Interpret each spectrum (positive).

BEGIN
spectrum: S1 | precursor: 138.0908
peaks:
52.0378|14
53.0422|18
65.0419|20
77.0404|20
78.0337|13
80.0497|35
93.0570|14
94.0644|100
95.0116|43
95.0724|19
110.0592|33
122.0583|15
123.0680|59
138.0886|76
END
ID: Losses from the precursor: C2H4 to 110.0592. Small ions: 80.0497 C5H6N+, 78.0337 C5H4N+. No formula scored well. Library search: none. RT 212 s.

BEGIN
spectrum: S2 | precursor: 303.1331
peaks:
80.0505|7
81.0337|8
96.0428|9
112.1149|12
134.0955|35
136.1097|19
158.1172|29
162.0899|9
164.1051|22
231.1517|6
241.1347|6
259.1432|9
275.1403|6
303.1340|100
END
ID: Losses from the precursor: CO to 275.1403, CO2 to 259.1432. Small ions: 80.0505 C5H6N+. Ranked ion formulas (unconfirmed): C16H19N2O4+ 0.83. The first would be C16H18N2O4 as [M+H]+. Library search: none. RT 211 s.

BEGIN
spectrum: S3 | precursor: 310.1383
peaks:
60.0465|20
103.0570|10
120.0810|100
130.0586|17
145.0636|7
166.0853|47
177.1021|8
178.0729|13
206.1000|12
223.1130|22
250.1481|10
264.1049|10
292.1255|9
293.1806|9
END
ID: C14H20N3O5+; most likely C14H19N3O5 as [M+H]+. No structure assigned. RT 203 s.
Ranked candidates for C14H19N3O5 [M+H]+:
0.29 Ser-Gly-Phe, NC(CO)C(=O)NCC(=O)NC(Cc1ccccc1)C(=O)O
0.14 Phe-Gly-Ser, NC(Cc1ccccc1)C(=O)NCC(=O)NC(CO)C(=O)O
0.05 Ser-Phe-Gly, NC(CO)C(=O)NC(Cc1ccccc1)C(=O)NCC(=O)O
0.04 Gly-Phe-Ser, NCC(=O)NC(Cc1ccccc1)C(=O)NC(CO)C(=O)O
0.48 something else

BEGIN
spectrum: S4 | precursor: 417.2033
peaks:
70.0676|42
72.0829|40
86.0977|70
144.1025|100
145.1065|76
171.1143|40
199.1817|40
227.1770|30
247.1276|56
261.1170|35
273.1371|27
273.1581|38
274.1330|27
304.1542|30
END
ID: Small ions: 144.1025 C7H14NO2+. No formula scored well. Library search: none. RT 211 s.

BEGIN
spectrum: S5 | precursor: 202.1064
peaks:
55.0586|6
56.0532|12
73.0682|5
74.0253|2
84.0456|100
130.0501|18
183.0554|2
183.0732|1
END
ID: C9H16NO4+; most likely C9H15NO4 as [M+H]+. No structure assigned. Likely class: Carboxylic acids and derivatives. RT 204 s.

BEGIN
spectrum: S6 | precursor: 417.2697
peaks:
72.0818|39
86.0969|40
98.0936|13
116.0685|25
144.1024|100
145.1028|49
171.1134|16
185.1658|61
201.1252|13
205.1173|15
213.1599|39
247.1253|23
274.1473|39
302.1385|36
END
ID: C19H37N4O6+; most likely C19H36N4O6 as [M+H]+. No structure assigned. Likely class: Polypeptides. RT 209 s.

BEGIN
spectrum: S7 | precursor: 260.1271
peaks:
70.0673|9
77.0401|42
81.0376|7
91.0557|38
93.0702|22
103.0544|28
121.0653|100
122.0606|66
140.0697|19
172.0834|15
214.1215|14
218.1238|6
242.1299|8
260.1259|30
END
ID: Losses from the precursor: CH2O2 to 214.1215. C15H18NO3+; most likely C15H17NO3 as [M+H]+. No structure assigned. RT 208 s.
Ranked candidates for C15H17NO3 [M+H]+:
0.16 C=CC1(O)CC(NCCc2ccc(O)cc2)=CC1=O
0.84 something else

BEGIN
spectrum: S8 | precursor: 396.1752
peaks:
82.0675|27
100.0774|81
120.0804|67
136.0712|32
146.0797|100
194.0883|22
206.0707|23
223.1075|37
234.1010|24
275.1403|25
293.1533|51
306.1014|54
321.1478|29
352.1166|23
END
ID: Small ions: 120.0804 C8H10N+. No formula scored well. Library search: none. RT 205 s.

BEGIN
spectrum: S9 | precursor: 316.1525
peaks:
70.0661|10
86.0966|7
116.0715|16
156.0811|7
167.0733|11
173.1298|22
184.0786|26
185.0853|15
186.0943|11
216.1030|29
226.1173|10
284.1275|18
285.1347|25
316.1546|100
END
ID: Losses from the precursor: CH4O to 284.1275. Small ions: 156.0811 C11H10N+, 116.0715 C5H10NO2+, 86.0966 C5H12N+, 70.0661 C4H8N+. No formula scored well. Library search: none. RT 203 s.

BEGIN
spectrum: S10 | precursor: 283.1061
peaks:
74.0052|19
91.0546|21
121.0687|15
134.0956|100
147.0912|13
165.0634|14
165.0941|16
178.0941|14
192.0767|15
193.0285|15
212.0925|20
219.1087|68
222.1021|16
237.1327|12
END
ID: Small ions: 147.0912 C9H11N2+, 91.0546 C7H7+. No formula scored well. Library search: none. RT 209 s.

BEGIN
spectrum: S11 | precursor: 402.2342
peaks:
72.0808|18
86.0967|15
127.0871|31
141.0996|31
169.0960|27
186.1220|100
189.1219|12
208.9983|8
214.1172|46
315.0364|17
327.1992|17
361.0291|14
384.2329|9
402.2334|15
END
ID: Tentative composition C17H32N5O6+. This spectrum alone may not be enough to confirm it. RT 208 s.

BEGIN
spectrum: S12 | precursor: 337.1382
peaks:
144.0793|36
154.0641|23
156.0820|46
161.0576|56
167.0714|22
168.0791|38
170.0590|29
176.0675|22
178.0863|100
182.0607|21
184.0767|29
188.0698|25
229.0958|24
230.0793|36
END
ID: C16H21N2O6+; most likely C16H20N2O6 as [M+H]+. No structure assigned. RT 217 s.

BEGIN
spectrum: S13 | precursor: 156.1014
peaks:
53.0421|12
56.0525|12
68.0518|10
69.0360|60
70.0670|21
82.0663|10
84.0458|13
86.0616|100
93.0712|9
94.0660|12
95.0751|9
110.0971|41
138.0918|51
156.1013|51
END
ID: Losses from the precursor: H2O to 138.0918, CH2O2 to 110.0971. Tentative composition C8H14NO2+. This spectrum alone may not be enough to confirm it. Much of the strong signal is not assigned to this ion. RT 214 s.

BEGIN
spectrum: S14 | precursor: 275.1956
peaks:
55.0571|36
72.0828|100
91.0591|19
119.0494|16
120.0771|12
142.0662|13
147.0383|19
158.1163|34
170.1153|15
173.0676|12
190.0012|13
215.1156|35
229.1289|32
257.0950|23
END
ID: No formula scored well. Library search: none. RT 217 s.

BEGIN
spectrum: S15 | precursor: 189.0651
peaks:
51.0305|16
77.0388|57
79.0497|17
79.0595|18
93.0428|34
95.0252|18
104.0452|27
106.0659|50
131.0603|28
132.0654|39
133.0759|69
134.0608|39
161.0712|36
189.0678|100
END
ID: Losses from the precursor: CO to 161.0712. Small ions: 133.0759 C8H9N2+, 131.0603 C8H7N2+, 106.0659 C7H8N+, 77.0388 C6H5+. Ranked ion formulas (unconfirmed): C10H9N2O2+ 0.66. The first would be C10H8N2O2 as [M+H]+. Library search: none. RT 202 s.

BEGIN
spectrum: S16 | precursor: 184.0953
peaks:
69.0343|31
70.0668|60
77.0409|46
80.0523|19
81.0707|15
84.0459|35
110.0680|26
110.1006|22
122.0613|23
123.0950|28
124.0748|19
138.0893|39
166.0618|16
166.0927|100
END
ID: Losses from the precursor: C2H4O2 to 124.0748. No formula scored well. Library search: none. RT 202 s.

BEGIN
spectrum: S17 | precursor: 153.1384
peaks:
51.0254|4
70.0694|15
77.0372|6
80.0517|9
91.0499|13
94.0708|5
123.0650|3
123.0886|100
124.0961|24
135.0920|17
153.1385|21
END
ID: Tentative composition C9H17N2+. This ion alone may not settle the call. Much of the strong signal is not assigned to this ion. RT 207 s.

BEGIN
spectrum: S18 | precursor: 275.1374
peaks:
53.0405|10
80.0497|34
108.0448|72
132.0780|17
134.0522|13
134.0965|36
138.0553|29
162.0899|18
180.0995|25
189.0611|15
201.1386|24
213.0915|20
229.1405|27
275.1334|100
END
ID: Losses from the precursor: C2H2O3 to 201.1386. Small ions: 134.0965 C9H12N+, 80.0497 C5H6N+. Ranked ion formulas (unconfirmed): C15H19N2O3+ 0.19. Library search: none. RT 202 s.

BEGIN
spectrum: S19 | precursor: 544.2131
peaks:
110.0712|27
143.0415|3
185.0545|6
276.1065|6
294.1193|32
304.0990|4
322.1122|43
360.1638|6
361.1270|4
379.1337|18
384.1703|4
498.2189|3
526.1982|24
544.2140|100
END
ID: C24H30N7O8+; most likely C24H29N7O8 as [M+H]+. No structure assigned. Likely class: Polypeptides. RT 202 s.

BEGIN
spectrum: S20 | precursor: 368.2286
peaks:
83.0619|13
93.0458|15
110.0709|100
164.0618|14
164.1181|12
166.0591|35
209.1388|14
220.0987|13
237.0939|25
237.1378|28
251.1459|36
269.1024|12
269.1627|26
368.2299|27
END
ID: Tentative composition C17H30N5O4+. RT 205 s.
Ranked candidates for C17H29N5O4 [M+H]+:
0.11 CC(C)CC(NC(=O)C(Cc1cnc[nH]1)NC(=O)C(N)C(C)C)C(=O)O
0.10 CCC(C)C(NC(=O)C(Cc1cnc[nH]1)NC(=O)C(N)C(C)C)C(=O)O
0.05 CC(C)CC(N)C(=O)NC(Cc1cnc[nH]1)C(=O)NC(C(=O)O)C(C)C
0.74 something else

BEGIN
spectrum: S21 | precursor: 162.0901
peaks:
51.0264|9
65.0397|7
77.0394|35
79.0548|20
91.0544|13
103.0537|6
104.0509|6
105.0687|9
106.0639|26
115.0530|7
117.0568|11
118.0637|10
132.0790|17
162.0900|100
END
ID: Small ions: 103.0537 C8H7+, 91.0544 C7H7+, 79.0548 C6H7+, 65.0397 C5H5+. No formula scored well. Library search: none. RT 209 s.

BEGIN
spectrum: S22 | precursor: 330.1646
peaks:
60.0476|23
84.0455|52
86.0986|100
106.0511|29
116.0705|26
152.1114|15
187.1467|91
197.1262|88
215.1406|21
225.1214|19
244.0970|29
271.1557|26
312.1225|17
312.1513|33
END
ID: Tentative composition C14H24N3O6+. RT 210 s.

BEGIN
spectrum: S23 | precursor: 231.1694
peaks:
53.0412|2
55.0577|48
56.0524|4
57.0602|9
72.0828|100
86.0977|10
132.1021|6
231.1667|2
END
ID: Tentative composition C11H23N2O3+. This spectrum alone may not be enough to confirm it. Much of the strong signal is not assigned to this ion. RT 210 s.

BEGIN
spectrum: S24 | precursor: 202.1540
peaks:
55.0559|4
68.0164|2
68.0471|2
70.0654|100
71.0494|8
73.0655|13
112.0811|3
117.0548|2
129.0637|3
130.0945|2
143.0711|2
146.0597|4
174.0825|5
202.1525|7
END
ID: Small ions: 73.0655 C4H9O+, 70.0654 C4H8N+. Ranked ion formulas (unconfirmed): C9H20N3O2+ 0.11. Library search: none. RT 211 s.

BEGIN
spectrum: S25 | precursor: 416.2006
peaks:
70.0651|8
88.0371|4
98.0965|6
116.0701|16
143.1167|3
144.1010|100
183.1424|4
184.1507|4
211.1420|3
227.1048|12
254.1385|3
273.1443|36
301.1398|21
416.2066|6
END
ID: Tentative composition C18H30N3O8+. RT 210 s.

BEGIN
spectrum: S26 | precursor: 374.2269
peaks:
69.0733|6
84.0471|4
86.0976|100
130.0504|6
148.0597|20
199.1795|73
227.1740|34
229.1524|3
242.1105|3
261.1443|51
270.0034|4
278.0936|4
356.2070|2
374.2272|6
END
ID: Tentatively Ile-Ile-Glu, CCC(C)C(N)C(=O)NC(C(=O)NC(CCC(=O)O)C(=O)O)C(C)CC or a related isomer (C17H31N3O6, [M+H]+). RT 206 s.
Ranked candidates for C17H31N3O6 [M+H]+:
0.08 Ile-Ile-Glu, CCC(C)C(N)C(=O)NC(C(=O)NC(CCC(=O)O)C(=O)O)C(C)CC
0.08 Leu-Leu-Glu, CC(C)CC(N)C(=O)NC(CC(C)C)C(=O)NC(CCC(=O)O)C(=O)O
0.07 Ile-Leu-Glu, CCC(C)C(N)C(=O)NC(CC(C)C)C(=O)NC(CCC(=O)O)C(=O)O
0.05 Leu-Ile-Glu, CCC(C)C(NC(=O)C(N)CC(C)C)C(=O)NC(CCC(=O)O)C(=O)O
0.72 something else

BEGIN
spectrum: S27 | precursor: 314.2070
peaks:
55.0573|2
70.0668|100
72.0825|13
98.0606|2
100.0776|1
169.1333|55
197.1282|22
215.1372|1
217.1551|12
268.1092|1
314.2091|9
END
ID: Tentative composition C15H28N3O4+. This spectrum alone may not be enough to confirm it. Much of the strong signal is not assigned to this ion. RT 212 s.

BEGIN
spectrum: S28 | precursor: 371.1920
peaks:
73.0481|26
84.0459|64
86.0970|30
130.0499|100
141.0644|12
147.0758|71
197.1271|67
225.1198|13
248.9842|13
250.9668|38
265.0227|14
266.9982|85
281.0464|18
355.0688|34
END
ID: C16H27N4O6+; most likely C16H26N4O6 as [M+H]+. No structure assigned. RT 212 s.

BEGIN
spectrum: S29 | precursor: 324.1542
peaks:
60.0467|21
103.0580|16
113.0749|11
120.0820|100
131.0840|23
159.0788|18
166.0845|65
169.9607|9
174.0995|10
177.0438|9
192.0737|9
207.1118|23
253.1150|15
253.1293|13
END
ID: [M+H]+ of C15H21N3O5; probably Ala-Ser-Phe, CC(N)C(=O)NC(CO)C(=O)NC(Cc1ccccc1)C(=O)O or a near isomer. RT 212 s.
Ranked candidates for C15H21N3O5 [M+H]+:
0.73 Ala-Ser-Phe, CC(N)C(=O)NC(CO)C(=O)NC(Cc1ccccc1)C(=O)O
0.27 something else

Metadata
Source given for the study: vinegar
Mass spectrometer: Agilent 5977B,  TripleTOF5600
This injection: material: commercial vinegar
Study: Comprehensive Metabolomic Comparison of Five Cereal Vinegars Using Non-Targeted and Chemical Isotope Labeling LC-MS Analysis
Tags: GC-MS, LC-MS
Repository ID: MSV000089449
